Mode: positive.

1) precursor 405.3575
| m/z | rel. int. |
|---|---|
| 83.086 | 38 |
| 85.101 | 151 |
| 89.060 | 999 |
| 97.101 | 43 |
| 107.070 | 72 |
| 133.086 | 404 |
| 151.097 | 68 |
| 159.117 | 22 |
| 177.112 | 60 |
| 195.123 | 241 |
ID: Tentatively 2-[2-[2-(2-pentadecoxyethoxy)ethoxy]ethoxy]ethanol, CCCCCCCCCCCCCCCOCCOCCOCCOCCO or a related isomer (C23H48O5, [M+H]+). Likely class: Organooxygen compounds. Retention 11.7 min.
Ranked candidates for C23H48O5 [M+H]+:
- 2-[2-[2-(2-pentadecoxyethoxy)ethoxy]ethoxy]ethanol, CCCCCCCCCCCCCCCOCCOCCOCCOCCO 70%
- none of these 30%
Fragment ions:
- 85.101 C6H13+
- 97.101 C7H13+
- 107.070 C4H11O3+
- 151.097 C6H15O4+
- 195.123 C8H19O5+

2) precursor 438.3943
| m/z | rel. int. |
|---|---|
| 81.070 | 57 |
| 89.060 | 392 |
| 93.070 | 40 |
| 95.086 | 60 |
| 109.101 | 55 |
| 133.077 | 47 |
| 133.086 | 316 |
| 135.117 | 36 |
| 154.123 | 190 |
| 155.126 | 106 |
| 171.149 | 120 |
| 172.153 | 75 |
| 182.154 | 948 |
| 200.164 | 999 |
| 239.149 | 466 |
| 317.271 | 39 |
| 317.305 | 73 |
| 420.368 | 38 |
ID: Likely formula C27H51NO3 ([M+H]+, ion C27H52NO3+). Retention 11.8 min.
Fragment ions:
- 81.070 C6H9+
- 93.070 C7H9+
- 95.086 C7H11+
- 109.101 C8H13+
- 154.123 C9H16NO+
- 182.154 C11H20NO+
- 200.164 C11H22NO2+
- 317.305 C19H41O3+

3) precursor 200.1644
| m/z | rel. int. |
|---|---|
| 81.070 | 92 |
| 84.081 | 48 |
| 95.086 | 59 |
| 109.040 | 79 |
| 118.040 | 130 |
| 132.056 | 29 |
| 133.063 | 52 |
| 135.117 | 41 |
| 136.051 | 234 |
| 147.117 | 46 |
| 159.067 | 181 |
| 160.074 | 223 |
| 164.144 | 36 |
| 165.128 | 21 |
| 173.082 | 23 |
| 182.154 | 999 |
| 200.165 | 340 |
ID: Likely formula C11H21NO2 ([M+H]+, ion C11H22NO2+). Retention 11.9 min.
Fragment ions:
- 81.070 C6H9+
- 84.081 C5H10N+
- 95.086 C7H11+
- 135.117 C10H15+ loss of CH7NO2
- 147.117 C11H15+ loss of 2 H2O + NH3
- 182.154 C11H20NO+ loss of H2O
- 200.165 C11H22NO2+ (precursor)

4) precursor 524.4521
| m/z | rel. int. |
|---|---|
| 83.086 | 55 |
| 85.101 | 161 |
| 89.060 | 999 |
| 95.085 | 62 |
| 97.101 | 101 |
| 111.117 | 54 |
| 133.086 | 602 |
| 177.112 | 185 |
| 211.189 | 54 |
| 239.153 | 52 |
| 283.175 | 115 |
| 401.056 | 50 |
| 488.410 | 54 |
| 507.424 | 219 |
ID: Tentatively CCCCCCCCCCCCCCCCOCCOCCOCCOCCOCCOCCO or a related isomer (C28H58O7, [M+NH4]+). Likely class: Organooxygen compounds. Retention 12.0 min.
Ranked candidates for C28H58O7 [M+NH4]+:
- CCCCCCCCCCCCCCCCOCCOCCOCCOCCOCCOCCO 56%
- none of these 44%
Fragment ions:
- 83.086 C6H11+
- 85.101 C6H13+
- 95.085 C7H11+
- 97.101 C7H13+
- 111.117 C8H15+
- 283.175 C12H27O7+

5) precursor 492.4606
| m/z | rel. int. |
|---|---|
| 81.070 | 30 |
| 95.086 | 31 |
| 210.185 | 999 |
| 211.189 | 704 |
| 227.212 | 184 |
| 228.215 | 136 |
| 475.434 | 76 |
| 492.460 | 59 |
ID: Ion formula probably C31H59N2O2+. What was isolated is the M+1 isotope of that ion. Retention 12.0 min.

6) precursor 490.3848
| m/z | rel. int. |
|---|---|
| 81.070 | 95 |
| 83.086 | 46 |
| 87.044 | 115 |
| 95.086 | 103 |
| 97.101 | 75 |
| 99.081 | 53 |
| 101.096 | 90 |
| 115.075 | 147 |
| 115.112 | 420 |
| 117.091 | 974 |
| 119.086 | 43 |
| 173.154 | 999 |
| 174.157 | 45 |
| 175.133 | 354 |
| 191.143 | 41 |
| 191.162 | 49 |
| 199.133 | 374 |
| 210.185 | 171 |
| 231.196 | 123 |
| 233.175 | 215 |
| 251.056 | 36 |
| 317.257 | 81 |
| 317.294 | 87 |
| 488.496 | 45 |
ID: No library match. Formula candidates: C25H52N3O6+, score 0.18. Low-mass fragments fit 173.154 C10H21O2+, 117.091 C6H13O2+, 115.112 C7H15O+, 115.075 C6H11O2+, 101.096 C6H13O+, 99.081 C6H11O+, 97.101 C7H13+, 95.086 C7H11+, 87.044 C4H7O2+, 81.070 C6H9+. Retention 12.0 min.

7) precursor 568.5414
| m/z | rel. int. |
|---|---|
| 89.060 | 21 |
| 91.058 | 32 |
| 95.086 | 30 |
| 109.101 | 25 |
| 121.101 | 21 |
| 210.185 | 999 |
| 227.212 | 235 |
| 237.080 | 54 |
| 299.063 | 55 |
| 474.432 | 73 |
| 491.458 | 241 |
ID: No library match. Formula candidates: C34H70N3O3+, score 0.22. Retention 12.1 min.

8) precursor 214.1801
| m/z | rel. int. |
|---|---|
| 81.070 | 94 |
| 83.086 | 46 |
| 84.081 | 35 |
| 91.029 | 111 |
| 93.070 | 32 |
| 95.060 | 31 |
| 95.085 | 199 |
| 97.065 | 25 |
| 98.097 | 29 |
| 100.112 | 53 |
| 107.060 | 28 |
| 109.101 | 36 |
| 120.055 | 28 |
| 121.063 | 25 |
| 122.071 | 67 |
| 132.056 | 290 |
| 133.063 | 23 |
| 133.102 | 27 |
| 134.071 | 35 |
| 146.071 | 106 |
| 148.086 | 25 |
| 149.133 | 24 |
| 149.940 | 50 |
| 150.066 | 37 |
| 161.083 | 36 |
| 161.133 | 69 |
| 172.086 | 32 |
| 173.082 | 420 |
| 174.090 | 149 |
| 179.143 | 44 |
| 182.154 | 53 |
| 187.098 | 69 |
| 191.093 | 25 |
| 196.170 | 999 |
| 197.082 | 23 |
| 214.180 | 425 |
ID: Ion formula probably C12H24NO2+. This spectrum alone may not be enough to confirm it. Retention 12.1 min.
Fragment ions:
- 81.070 C6H9+
- 83.086 C6H11+
- 95.085 C7H11+
- 100.112 C6H14N+
- 161.133 C12H17+ loss of 2 H2O + NH3
- 179.143 C12H19O+ loss of H2O + NH3
- 182.154 C11H20NO+ loss of CH4O
- 196.170 C12H22NO+ loss of H2O
- 214.180 C12H24NO2+ (precursor)

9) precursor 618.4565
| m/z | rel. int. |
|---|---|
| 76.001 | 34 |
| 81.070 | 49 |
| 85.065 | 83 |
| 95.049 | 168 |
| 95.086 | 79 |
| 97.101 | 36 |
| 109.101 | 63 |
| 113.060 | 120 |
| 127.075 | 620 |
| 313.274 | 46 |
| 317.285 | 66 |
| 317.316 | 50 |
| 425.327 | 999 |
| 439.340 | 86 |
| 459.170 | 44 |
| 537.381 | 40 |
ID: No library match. No formula scored well. Low-mass fragments fit 127.075 C7H11O2+, 113.060 C6H9O2+, 109.101 C8H13+, 95.086 C7H11+, 95.049 C6H7O+, 85.065 C5H9O+. Retention 12.1 min.

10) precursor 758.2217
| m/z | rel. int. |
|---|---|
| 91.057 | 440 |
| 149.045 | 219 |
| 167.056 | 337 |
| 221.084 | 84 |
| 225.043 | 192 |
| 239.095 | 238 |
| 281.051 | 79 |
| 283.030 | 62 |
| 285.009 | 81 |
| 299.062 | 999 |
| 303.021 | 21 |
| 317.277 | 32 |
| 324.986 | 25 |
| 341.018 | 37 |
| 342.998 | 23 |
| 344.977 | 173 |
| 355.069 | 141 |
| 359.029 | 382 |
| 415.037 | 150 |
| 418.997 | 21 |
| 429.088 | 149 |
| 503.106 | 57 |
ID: Likely siloxane background ion. Retention 12.5 min.

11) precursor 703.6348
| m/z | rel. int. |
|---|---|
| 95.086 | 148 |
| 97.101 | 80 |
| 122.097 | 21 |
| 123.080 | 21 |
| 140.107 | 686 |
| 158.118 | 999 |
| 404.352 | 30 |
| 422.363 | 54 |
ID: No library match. Formula candidates: C44H83N2O4+, score 0.77. If C44H83N2O4+: fragments: 422.363 C26H48NO3+, 158.118 C8H16NO2+, 140.107 C8H14NO+, 97.101 C7H13+, 95.086 C7H11+. Retention 12.6 min.

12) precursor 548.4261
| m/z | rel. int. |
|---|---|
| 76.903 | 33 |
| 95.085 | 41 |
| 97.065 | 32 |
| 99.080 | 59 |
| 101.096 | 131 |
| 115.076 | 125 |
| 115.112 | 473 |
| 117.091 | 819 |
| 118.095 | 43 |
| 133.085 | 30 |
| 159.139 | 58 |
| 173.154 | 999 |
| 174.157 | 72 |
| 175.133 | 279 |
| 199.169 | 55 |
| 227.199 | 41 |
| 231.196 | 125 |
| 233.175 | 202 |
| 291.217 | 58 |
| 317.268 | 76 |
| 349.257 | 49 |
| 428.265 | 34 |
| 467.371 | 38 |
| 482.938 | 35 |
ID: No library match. No formula scored well. Low-mass fragments fit 173.154 C10H21O2+, 117.091 C6H13O2+, 115.112 C7H15O+, 115.076 C6H11O2+, 101.096 C6H13O+, 99.080 C6H11O+. Retention 12.6 min.

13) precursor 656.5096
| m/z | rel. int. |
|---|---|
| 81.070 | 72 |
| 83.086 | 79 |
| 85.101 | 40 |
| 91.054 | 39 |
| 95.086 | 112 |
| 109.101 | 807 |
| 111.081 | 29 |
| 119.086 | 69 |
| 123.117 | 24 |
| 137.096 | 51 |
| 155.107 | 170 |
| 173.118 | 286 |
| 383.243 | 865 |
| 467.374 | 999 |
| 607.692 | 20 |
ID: Ion formula probably C37H70NO8+. Retention 12.7 min.
Fragment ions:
- 81.070 C6H9+
- 83.086 C6H11+
- 95.086 C7H11+
- 109.101 C8H13+
- 119.086 C9H11+
- 137.096 C9H13O+
- 155.107 C9H15O2+
- 173.118 C9H17O3+
- 383.243 C21H35O6+
- 467.374 C28H51O5+

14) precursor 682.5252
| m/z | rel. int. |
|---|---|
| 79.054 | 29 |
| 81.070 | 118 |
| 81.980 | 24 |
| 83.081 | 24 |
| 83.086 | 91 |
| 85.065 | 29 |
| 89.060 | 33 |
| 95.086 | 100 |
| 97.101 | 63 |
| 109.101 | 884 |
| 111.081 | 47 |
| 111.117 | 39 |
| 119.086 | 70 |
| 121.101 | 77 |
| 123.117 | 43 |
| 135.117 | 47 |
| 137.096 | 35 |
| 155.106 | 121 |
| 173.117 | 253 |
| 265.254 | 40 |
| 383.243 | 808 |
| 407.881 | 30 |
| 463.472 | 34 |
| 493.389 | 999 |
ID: Ion formula probably C39H72NO8+. Retention 12.7 min.
Fragment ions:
- 81.070 C6H9+
- 83.086 C6H11+
- 95.086 C7H11+
- 97.101 C7H13+
- 109.101 C8H13+
- 111.081 C7H11O+
- 119.086 C9H11+
- 123.117 C9H15+
- 135.117 C10H15+
- 155.106 C9H15O2+
- 173.117 C9H17O3+
- 383.243 C21H35O6+
- 493.389 C30H53O5+

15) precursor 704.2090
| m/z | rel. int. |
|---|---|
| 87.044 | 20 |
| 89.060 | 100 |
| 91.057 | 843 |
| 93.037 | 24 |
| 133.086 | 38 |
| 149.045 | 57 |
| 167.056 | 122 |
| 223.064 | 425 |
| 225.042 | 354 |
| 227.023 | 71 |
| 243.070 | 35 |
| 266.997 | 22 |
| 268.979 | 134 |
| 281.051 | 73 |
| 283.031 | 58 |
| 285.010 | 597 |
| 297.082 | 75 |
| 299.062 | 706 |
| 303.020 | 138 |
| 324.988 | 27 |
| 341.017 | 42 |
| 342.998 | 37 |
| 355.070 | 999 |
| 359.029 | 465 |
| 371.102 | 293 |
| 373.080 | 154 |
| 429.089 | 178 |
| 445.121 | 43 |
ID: Likely siloxane background ion. Retention 13.1 min.

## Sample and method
Source given for the study: environmental samples
Instrument: Q Exactive
Study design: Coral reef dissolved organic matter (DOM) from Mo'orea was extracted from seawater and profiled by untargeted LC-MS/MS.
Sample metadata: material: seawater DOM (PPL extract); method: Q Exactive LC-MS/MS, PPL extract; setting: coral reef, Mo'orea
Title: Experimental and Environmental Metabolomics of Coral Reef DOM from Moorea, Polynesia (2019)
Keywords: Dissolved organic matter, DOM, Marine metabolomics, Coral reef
